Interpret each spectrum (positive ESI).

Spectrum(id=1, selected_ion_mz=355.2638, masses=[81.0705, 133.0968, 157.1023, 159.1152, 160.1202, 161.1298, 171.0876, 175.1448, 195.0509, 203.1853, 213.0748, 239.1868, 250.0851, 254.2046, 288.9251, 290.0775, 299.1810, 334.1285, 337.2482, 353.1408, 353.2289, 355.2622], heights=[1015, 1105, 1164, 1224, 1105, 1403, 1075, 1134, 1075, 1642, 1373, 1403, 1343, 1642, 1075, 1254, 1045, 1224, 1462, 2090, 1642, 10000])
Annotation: Composition C24H35O2+; not identified further. A better scan would help confirm this. Much of the strong signal is not assigned to this ion. RT 269 s.

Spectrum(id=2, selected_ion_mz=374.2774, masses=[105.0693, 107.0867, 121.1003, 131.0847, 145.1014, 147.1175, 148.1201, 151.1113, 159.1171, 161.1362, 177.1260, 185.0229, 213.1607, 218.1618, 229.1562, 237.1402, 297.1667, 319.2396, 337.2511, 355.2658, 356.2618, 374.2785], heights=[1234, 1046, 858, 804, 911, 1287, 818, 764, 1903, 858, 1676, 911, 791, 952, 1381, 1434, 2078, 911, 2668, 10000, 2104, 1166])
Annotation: Small ions: 159.1171 C12H15+, 151.1113 C10H15O+, 145.1014 C11H13+, 105.0693 C8H9+. RT 270 s.

Spectrum(id=3, selected_ion_mz=345.2740, masses=[169.1267, 226.2173, 227.2182, 327.2030, 345.2738], heights=[203, 10000, 1345, 334, 2988], label=["", "C14H28NO+", "", "", "precursor"])
Annotation: Tentatively CCCCCCCCCCCC(=O)NCCN(CCO)CC(=O)O or a related isomer (C18H36N2O4, [M+H]+). A better scan would help confirm this. (p = 0.62). RT 270 s.
Ranked candidates for C18H36N2O4 [M+H]+: CCCCCCCCCCCC(=O)NCCN(CCO)CC(=O)O: 62% | other: 38%

Spectrum(id=4, selected_ion_mz=345.2756, masses=[226.2167, 227.2199, 345.2744], heights=[10000, 1414, 4817], label=["C14H28NO+", "", "precursor"])
Annotation: Likely CCCCCCCCCCCC(=O)NCCN(CCO)CC(=O)O or a close isomer (C18H36N2O4, [M+H]+). (p = 0.70). RT 271 s.
Ranked candidates for C18H36N2O4 [M+H]+: CCCCCCCCCCCC(=O)NCCN(CCO)CC(=O)O: 70% | other: 30%

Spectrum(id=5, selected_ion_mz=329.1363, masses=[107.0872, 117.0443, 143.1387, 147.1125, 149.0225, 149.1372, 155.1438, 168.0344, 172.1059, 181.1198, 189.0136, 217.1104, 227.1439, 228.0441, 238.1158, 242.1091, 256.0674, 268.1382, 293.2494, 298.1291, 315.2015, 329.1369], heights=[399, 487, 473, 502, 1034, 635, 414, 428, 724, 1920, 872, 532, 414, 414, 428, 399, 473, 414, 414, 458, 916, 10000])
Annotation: Tentative composition C17H22NaO5+. RT 271 s.

Spectrum(id=6, selected_ion_mz=307.1544, masses=[81.0703, 83.0845, 85.0972, 98.9430, 116.0450, 121.0298, 121.0472, 123.1171, 125.1328, 127.1004, 141.0976, 141.1292, 143.1448, 148.1164, 149.0232, 159.1144, 159.1403, 160.1400, 167.0349, 169.1581, 180.9846, 305.1702], heights=[675, 675, 402, 489, 603, 445, 445, 3606, 2084, 489, 417, 7671, 1221, 388, 10000, 431, 1609, 489, 1063, 675, 417, 905], label=["C6H9+", "", "", "", "", "", "", "C9H15+", "C9H17+", "", "", "", "", "", "C8H5O3+", "", "", "", "", "", "", ""])
Annotation: Likely formula C17H22O5 ([M+H]+, ion C17H23O5+). (p = 0.89). RT 271 s.
Ranked candidates for C17H22O5 [M+H]+: 2-(4-methyl-7-oxooctoxy)carbonylbenzoic acid, CC(=O)CCC(C)CCCOC(=O)c1ccccc1C(=O)O: 39% | other: 61%

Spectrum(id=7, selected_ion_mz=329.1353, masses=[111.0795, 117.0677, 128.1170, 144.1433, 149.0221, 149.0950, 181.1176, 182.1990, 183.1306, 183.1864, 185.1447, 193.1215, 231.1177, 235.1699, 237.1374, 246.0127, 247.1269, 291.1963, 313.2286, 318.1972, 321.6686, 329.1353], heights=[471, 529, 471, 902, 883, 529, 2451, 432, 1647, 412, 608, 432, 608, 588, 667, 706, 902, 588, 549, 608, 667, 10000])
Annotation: Composition C17H22NaO5+; not identified further. This ion alone may not settle the call. RT 272 s.

Spectrum(id=8, selected_ion_mz=345.2752, masses=[226.2165, 227.2202, 345.2749], heights=[10000, 1423, 5786], label=["C14H28NO+", "", "precursor"])
Annotation: Likely CCCCCCCCCCCC(=O)NCCN(CCO)CC(=O)O or a close isomer (C18H36N2O4, [M+H]+). Class: Carboxylic acids and derivatives. (p = 0.70). RT 273 s.
Ranked candidates for C18H36N2O4 [M+H]+: CCCCCCCCCCCC(=O)NCCN(CCO)CC(=O)O: 70% | other: 30%

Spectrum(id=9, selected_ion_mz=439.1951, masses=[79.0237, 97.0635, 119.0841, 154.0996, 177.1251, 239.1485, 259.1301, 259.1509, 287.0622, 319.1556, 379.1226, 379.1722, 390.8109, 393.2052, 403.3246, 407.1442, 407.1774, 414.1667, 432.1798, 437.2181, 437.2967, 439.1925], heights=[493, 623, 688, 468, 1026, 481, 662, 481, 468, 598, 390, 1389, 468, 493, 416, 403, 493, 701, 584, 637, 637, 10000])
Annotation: Tentative composition C20H32NaO9+. A better scan would help confirm this. RT 273 s.

Spectrum(id=10, selected_ion_mz=434.2372, masses=[81.0675, 95.0484, 119.0836, 135.0878, 135.1179, 149.0927, 159.1165, 177.1274, 189.0781, 195.1382, 196.1412, 221.1440, 237.1510, 297.1674, 298.1720, 298.2146, 328.1991, 377.1542, 383.2755, 413.1707, 414.1549, 431.1748], heights=[793, 1048, 2323, 1161, 1161, 991, 5552, 10000, 1133, 1020, 1161, 935, 2720, 7310, 906, 963, 822, 1133, 906, 1615, 963, 1416], label=["", "C6H7O+", "", "", "", "", "C12H15+", "C12H17O+", "C11H11NO2+•", "C12H19O2+", "", "", "C17H19N+•", "", "", "", "", "", "", "", "", ""])
Annotation: Tentative composition C20H36NO9+. A better scan would help confirm this. (p = 0.82). RT 273 s.

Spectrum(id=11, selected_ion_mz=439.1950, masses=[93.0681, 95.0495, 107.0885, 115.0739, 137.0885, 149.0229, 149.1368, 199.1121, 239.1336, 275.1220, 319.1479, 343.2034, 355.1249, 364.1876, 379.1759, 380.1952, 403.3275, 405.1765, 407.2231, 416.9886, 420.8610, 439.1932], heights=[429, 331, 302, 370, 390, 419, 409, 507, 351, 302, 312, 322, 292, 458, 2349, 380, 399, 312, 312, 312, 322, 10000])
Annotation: Tentative composition C20H32NaO9+. A better scan would help confirm this. RT 274 s.

Spectrum(id=12, selected_ion_mz=389.2698, masses=[131.0830, 143.0849, 157.1024, 159.1203, 169.1084, 171.1200, 175.1124, 181.1283, 189.1293, 193.1217, 195.1159, 213.1599, 223.1492, 235.1469, 253.1591, 317.2325, 335.2363, 353.2475, 354.2499, 371.2589, 372.2622, 389.2675], heights=[927, 795, 887, 941, 688, 1152, 2305, 927, 1020, 1218, 861, 755, 821, 1179, 901, 2610, 2252, 7378, 2185, 10000, 2861, 8105], label=["", "C11H11+", "", "", "", "", "C12H15O+", "", "", "C12H17O2+", "C15H15+", "", "", "", "", "", "C24H31O+ (loss of 3 H2O)", "C24H33O2+ (loss of 2 H2O)", "", "C24H35O3+ (loss of H2O)", "", "precursor"])
Annotation: Likely formula C24H36O4 ([M+H]+, ion C24H37O4+). Class: Steroids and steroid derivatives. (p = 0.85). RT 274 s.
Ranked candidates for C24H36O4 [M+H]+: 3,12-Diketocholanic acid, CC(CCC(=O)O)C1CCC2C3CCC4CC(=O)CCC4(C)C3CC(=O)C12C: 25% | 3beta-Hydroxy-11-oxo-5beta-chol-8-en-24-oic Acid, CC(CCC(=O)O)C1CCC2C3=C(C(=O)CC21C)C1(C)CCC(O)CC1CC3: 5% | 7alpha-hydroxy-3-oxochol-4-en-24-oate, CC(CCC(=O)O)C1CCC2C3C(O)CC4=CC(=O)CCC4(C)C3CCC12C: 4% | other: 66%

Spectrum(id=13, selected_ion_mz=424.3069, masses=[119.0840, 121.0994, 147.1149, 183.1165, 197.1313, 201.1613, 235.1504, 241.1597, 245.1513, 259.1668, 265.1937, 301.2110, 335.2342, 336.2438, 353.2493, 354.2494, 371.2588, 372.2627, 373.2650, 389.2693, 390.2790, 424.3068], heights=[215, 402, 327, 220, 290, 240, 398, 311, 224, 307, 232, 336, 828, 638, 2717, 679, 10000, 1786, 240, 1255, 294, 4346], label=["", "", "", "", "", "", "", "", "", "", "", "", "", "", "", "", "C24H35O3+ (loss of 2 H2O + NH3)", "", "", "C24H37O4+ (loss of H2O + NH3)", "", "precursor"])
Annotation: Composition C24H42NO5+; not identified further. Class: Steroids and steroid derivatives. A better scan would help confirm this. (p = 0.98). RT 275 s.
Ranked candidates for C24H38O5 [M+NH4]+: 3-alpha-7-beta-12-keto, CC(CCC(=O)O)C1CCC2C3C(O)CC4CC(O)CCC4(C)C3CC(=O)C12C: 24% | 7-Ketodeoxycholic acid, CC(CCC(=O)O)C1CCC2C3C(=O)CC4CC(O)CCC4(C)C3CC(O)C12C: 18% | 3beta,7alpha,12alpha-Trihydroxychol-5-en-24-oic Acid, CC(CCC(=O)O)C1CCC2C3C(O)C=C4CC(O)CCC4(C)C3CC(O)C12C: 5% | 3-Dehydrocholic acid, CC(CCC(=O)O)C1CCC2C3C(O)CC4CC(=O)CCC4(C)C3CC(O)C12C: 4% | CC(CCC(=O)O)C1CCC2C3C(=O)CC4CCCC(O)C4(C)C3CC(O)C12C: 3% | other: 46%

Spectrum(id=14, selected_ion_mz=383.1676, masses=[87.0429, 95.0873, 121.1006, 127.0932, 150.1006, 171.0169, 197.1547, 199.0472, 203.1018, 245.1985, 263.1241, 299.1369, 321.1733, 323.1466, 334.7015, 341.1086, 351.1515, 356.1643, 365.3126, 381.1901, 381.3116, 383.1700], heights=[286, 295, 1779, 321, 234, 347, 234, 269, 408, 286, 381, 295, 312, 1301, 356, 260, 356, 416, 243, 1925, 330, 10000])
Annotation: Neutral losses: C2H4O2 to 323.1466. RT 275 s.

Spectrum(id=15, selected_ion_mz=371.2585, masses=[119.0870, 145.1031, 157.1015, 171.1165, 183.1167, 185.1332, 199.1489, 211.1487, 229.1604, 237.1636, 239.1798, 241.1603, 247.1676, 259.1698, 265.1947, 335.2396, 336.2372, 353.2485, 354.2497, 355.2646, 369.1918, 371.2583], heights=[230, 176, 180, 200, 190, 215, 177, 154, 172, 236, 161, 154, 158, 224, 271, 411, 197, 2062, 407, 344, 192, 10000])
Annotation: Composition C24H35O3+; not identified further. May be an in-source fragment. RT 275 s.

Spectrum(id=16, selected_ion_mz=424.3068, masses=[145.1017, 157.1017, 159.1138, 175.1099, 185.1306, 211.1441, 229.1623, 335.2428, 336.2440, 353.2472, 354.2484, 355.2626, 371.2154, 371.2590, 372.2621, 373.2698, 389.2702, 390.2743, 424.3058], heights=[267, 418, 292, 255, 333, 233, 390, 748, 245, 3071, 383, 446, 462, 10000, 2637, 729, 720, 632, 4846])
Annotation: Composition C24H42NO5+; not identified further. RT 276 s.

Spectrum(id=17, selected_ion_mz=389.2699, masses=[101.0611, 119.0861, 131.0871, 145.1019, 159.1168, 173.1309, 185.1340, 197.1357, 213.1652, 237.1662, 245.1525, 259.1688, 265.1931, 270.1967, 335.2365, 336.2379, 353.2474, 354.2498, 371.2581, 372.2608, 373.2671, 389.2681], heights=[272, 399, 487, 567, 655, 311, 325, 242, 314, 249, 334, 726, 362, 424, 540, 261, 5039, 826, 10000, 2028, 533, 847], label=["", "", "", "C11H13+", "C12H15+", "", "", "", "", "", "", "C17H23O2+", "", "", "C24H31O+ (loss of 3 H2O)", "", "C24H33O2+ (loss of 2 H2O)", "", "C24H35O3+ (loss of H2O)", "", "", "precursor"])
Annotation: Likely CC(CCC(=O)O)C1CCC2C3C(O)C(O)C4CC(O)CCC4(C)C3CC(O)C12C or a close isomer (C24H40O6, [M+H-2H2O]+). Class: Steroids and steroid derivatives. (p = 0.78). RT 276 s.
Ranked candidates: 3beta,7alpha,12alpha-Trihydroxychol-5-en-24-oic Acid, CC(CCC(=O)O)C1CCC2C3C(O)C=C4CC(O)CCC4(C)C3CC(O)C12C as [M+H-H2O]+: 11% | CC(CCC(=O)O)C1CCC2C3C(O)C(O)C4CC(O)CCC4(C)C3CC(O)C12C as [M+H-2H2O]+: 5% | CC(CCC(=O)O)C1CCC2C3C(=O)C(O)C4CC(O)CCC4(C)C3CCC12C as [M+H-H2O]+: 4% | other: 80%

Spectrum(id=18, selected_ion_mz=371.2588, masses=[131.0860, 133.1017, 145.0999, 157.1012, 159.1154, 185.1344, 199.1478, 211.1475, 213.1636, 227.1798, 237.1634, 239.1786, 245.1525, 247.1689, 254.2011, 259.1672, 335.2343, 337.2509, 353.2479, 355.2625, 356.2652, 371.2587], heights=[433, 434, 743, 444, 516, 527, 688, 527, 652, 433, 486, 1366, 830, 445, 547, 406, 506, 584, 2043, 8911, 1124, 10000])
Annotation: Composition C24H35O3+; not identified further. May be an in-source fragment. RT 276 s.

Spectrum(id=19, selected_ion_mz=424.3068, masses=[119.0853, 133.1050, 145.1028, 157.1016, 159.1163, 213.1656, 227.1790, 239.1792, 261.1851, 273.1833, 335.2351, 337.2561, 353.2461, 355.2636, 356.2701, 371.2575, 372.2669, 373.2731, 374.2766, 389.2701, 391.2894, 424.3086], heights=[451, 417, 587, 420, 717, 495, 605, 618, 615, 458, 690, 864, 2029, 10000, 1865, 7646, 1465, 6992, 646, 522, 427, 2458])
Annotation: Tentative composition C24H42NO5+. RT 277 s.

Spectrum(id=20, selected_ion_mz=383.1683, masses=[89.1120, 93.0705, 118.0850, 121.1016, 122.0986, 148.0821, 161.1041, 167.0208, 179.1420, 198.0785, 261.1470, 263.1225, 263.2708, 269.1493, 319.2394, 321.1660, 323.1462, 325.1349, 380.1947, 381.1895, 381.2655, 383.1673], heights=[344, 294, 364, 3501, 344, 324, 283, 344, 283, 283, 314, 486, 263, 314, 324, 891, 2207, 283, 354, 3481, 547, 10000], label=["", "C7H9+", "", "C9H13+", "", "", "", "", "C12H19O+", "", "", "", "", "", "", "C16H26NaO5+ (loss of CH2O3)", "C15H24NaO6+ (loss of C2H4O2)", "", "", "", "", "precursor"])
Annotation: Tentative composition C17H28NaO8+. A better scan would help confirm this. (p = 0.80). RT 277 s.

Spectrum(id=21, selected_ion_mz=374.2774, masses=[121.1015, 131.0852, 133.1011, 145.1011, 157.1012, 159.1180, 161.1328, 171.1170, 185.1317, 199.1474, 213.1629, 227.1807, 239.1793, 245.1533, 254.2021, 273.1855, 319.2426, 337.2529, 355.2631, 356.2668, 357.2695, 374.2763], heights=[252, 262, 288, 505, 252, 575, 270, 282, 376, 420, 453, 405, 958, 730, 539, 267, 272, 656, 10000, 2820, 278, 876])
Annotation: Tentative composition C24H37O3+. The selected precursor is its M+1 isotope peak. (p = 0.84). RT 278 s.

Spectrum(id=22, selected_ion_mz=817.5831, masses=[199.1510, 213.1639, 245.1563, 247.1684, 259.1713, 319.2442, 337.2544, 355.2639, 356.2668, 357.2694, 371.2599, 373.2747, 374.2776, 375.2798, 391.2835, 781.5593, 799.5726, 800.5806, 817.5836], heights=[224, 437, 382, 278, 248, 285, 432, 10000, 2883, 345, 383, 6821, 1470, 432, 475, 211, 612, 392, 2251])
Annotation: Composition C48H81O10+; not identified further. RT 278 s.

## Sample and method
Organism or sample type: Homo sapiens
Acquired on: maXis
Study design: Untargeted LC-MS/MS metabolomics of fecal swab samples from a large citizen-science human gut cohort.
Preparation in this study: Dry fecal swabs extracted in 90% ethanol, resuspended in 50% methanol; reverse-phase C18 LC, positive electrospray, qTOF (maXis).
Clinical group: unhealthy (not otherwise specified)
Material: feces
Extract: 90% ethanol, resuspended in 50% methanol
Title: AmericanGut3K dataset
Tags: Fecal
Repository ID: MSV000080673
